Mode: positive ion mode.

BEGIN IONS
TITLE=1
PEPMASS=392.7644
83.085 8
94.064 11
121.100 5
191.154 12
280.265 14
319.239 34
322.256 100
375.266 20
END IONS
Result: Fragments with one fitting formula: 94.064 C6H8N+, 83.085 C6H11+. RT = 19.9 min

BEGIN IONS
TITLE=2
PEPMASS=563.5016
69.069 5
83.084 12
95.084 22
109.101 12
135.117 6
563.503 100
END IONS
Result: Likely formula C36H68O5 ([M+H-H2O]+, ion C36H67O4+). Confidence 0.84. RT = 19.9 min.
Peak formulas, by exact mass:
  69.069 C5H9+
  83.084 C6H11+
  95.084 C7H11+
  109.101 C8H13+
  563.503 C36H67O4+ (precursor)

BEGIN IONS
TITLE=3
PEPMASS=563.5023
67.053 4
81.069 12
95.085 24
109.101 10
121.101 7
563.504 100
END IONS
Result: Best ion formula, uncertain: C36H67O4+. Confidence 0.63. RT = 19.9 min.
Peak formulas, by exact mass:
  67.053 C5H7+
  81.069 C6H9+
  95.085 C7H11+
  109.101 C8H13+
  121.101 C9H13+
  563.504 C36H67O4+ (precursor)

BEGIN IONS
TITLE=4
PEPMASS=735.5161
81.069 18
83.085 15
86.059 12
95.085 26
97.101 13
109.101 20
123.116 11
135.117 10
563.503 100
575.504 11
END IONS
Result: Best ion formula, uncertain: C39H76O10P+. Class: Glycerophospholipids. Confidence 0.69. RT = 19.9 min.
Peak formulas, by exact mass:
  81.069 C6H9+
  83.085 C6H11+
  95.085 C7H11+
  97.101 C7H13+
  109.101 C8H13+
  123.116 C9H15+
  563.503 C36H67O4+
  575.504 C37H67O4+

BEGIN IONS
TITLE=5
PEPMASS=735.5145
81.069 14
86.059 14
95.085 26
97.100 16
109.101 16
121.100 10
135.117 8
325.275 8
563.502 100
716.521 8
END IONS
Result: Best ion formula, uncertain: C39H76O10P+. Class: Glycerophospholipids. Confidence 0.69. RT = 20.0 min.
Peak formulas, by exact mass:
  81.069 C6H9+
  95.085 C7H11+
  97.100 C7H13+
  109.101 C8H13+
  121.100 C9H13+
  563.502 C36H67O4+

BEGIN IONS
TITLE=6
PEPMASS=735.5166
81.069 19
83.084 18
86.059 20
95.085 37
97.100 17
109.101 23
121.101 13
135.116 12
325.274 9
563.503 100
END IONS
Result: Best ion formula, uncertain: C39H76O10P+. Class: Glycerophospholipids. Confidence 0.69. RT = 20.0 min.
Peak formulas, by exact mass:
  81.069 C6H9+
  83.084 C6H11+
  95.085 C7H11+
  97.100 C7H13+
  109.101 C8H13+
  121.101 C9H13+
  325.274 C20H37O3+
  563.503 C36H67O4+

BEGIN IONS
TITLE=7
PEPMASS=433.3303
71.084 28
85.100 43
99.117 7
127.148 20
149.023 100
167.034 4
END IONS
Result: Likely formula C27H44O4 ([M+H]+, ion C27H45O4+). Class: Benzene and substituted derivatives. Confidence 0.87. RT = 20.1 min.
Candidates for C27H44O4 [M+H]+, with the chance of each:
  CC(C)CCCCCCCOC(=O)c1ccccc1C(=O)OCCCCCCC(C)C (0.14)
  2-O-decyl 1-O-nonyl benzene-1,2-dicarboxylate, CCCCCCCCCCOC(=O)c1ccccc1C(=O)OCCCCCCCCC (0.09)
  other (0.77)
Peak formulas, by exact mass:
  71.084 C5H11+
  85.100 C6H13+
  99.117 C7H15+
  127.148 C9H19+
  149.023 C8H5O3+

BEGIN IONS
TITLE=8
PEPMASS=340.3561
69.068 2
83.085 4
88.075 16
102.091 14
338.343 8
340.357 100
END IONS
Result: Likely formula C22H45NO ([M+H]+, ion C22H46NO+). Confidence 0.86. RT = 20.2 min.
Candidates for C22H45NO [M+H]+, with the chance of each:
  Docosanamide, CCCCCCCCCCCCCCCCCCCCCC(N)=O (0.41)
  4-octadecylmorpholine, CCCCCCCCCCCCCCCCCCN1CCOCC1 (0.05)
  other (0.54)
Peak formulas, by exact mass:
  83.085 C6H11+
  88.075 C4H10NO+
  102.091 C5H12NO+
  340.357 C22H46NO+ (precursor)

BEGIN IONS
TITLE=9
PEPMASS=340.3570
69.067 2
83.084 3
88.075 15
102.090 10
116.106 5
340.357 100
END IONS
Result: Tentatively Docosanamide, CCCCCCCCCCCCCCCCCCCCCC(N)=O or a related isomer (C22H45NO, [M+H]+). Class: Fatty Acyls. Confidence 0.69. RT = 20.2 min.
Candidates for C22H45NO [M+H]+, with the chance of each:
  Docosanamide, CCCCCCCCCCCCCCCCCCCCCC(N)=O (0.69)
  amylamine-C17:0, CCCCCCCCCCCCCCCCC(=O)NCCCCC (0.03)
  other (0.28)
Peak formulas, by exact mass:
  83.084 C6H11+
  88.075 C4H10NO+
  102.090 C5H12NO+
  116.106 C6H14NO+
  340.357 C22H46NO+ (precursor)

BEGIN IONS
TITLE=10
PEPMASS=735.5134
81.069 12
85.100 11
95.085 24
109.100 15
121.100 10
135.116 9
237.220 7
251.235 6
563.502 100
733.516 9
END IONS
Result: Best ion formula, uncertain: C39H76O10P+. Class: Glycerophospholipids. Confidence 0.69. RT = 20.2 min.
Peak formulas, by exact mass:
  81.069 C6H9+
  85.100 C6H13+
  95.085 C7H11+
  109.100 C8H13+
  121.100 C9H13+
  237.220 C16H29O+
  251.235 C17H31O+
  563.502 C36H67O4+

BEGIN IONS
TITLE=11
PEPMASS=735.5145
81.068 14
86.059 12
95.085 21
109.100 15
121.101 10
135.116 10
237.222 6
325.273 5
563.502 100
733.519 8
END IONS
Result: Best ion formula, uncertain: C39H76O10P+. Class: Glycerophospholipids. Confidence 0.69. RT = 20.2 min.
Peak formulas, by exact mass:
  81.068 C6H9+
  95.085 C7H11+
  109.100 C8H13+
  121.101 C9H13+
  325.273 C20H37O3+
  563.502 C36H67O4+

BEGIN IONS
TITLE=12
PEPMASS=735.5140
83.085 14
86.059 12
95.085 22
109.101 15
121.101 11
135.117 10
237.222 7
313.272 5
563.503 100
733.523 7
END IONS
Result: Best ion formula, uncertain: C39H76O10P+. A better scan would help confirm this. Confidence 0.52. RT = 20.3 min.
Peak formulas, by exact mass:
  83.085 C6H11+
  95.085 C7H11+
  109.101 C8H13+
  121.101 C9H13+
  313.272 C19H37O3+
  563.503 C36H67O4+

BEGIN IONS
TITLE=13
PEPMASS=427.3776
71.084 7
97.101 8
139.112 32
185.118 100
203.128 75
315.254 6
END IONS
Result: The ion is C26H51O4+. A better scan would help confirm this. RT = 20.5 min

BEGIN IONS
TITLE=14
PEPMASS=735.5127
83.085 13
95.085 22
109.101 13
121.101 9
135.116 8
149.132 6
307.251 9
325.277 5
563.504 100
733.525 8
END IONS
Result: Likely formula C39H75O10P ([M+H]+, ion C39H76O10P+). Class: Glycerophospholipids. Confidence 0.88. RT = 20.5 min.
Peak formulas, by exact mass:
  83.085 C6H11+
  95.085 C7H11+
  109.101 C8H13+
  121.101 C9H13+
  149.132 C11H17+
  563.504 C36H67O4+

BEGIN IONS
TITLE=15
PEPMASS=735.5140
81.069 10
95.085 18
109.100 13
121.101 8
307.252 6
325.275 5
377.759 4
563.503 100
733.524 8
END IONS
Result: Best ion formula, uncertain: C39H76O10P+. Class: Glycerophospholipids. Confidence 0.69. RT = 20.5 min.
Peak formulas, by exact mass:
  81.069 C6H9+
  95.085 C7H11+
  109.100 C8H13+
  121.101 C9H13+
  563.503 C36H67O4+

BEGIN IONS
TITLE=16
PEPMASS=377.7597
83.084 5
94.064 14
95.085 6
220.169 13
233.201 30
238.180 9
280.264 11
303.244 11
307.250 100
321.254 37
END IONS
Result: Fragments with one fitting formula: 95.085 C7H11+, 94.064 C6H8N+, 83.084 C6H11+. RT = 20.8 min

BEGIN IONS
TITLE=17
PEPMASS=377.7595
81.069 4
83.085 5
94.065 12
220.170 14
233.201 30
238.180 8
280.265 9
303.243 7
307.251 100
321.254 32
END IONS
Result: Fragments with one fitting formula: 94.065 C6H8N+, 83.085 C6H11+. RT = 20.8 min

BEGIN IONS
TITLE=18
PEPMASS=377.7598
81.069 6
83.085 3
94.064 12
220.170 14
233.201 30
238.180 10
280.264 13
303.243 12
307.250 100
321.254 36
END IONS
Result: Fragments with one fitting formula: 94.064 C6H8N+, 81.069 C6H9+. RT = 20.8 min

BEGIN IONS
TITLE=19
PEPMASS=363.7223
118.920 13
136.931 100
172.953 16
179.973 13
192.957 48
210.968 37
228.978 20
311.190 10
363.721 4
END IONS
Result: Likely inorganic or metal-containing ion. Confidence 0.80. RT = 23.8 min

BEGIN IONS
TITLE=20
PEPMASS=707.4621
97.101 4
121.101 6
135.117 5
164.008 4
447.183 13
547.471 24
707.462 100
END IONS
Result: Best ion formula, uncertain: C38H69NaO8P+. This ion alone may not settle the call. Confidence 0.83. RT = 23.9 min.
Peak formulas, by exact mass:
  97.101 C7H13+
  121.101 C9H13+
  164.008 C6H5NaO4+•
  547.471 C35H63O4+
  707.462 C38H69NaO8P+ (precursor)

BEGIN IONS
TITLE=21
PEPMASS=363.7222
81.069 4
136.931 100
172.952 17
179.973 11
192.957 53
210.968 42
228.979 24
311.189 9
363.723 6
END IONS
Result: Likely inorganic or metal-containing ion. Confidence 0.80. RT = 24.1 min

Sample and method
Species: Pseudoalteromonas
MS platform: impact II
Strain: DL2-2.2
Extract: Lyophilized
Medium: broth
Title: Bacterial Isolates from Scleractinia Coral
